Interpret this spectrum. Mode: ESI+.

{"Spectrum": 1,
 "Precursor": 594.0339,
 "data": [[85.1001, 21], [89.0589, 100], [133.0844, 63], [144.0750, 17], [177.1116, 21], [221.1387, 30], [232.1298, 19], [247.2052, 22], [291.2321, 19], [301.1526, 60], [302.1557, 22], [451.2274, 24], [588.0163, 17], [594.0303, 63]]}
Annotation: Low-mass fragments fit 89.0589 C4H9O2+. Often a marker: 89.0589 (polyethylene glycol unit); isomers are possible. Retention 364 s.

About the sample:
Species: Homo sapiens
MS platform: maXis
Run details: material: feces
Study: Danone fermentation study
Repository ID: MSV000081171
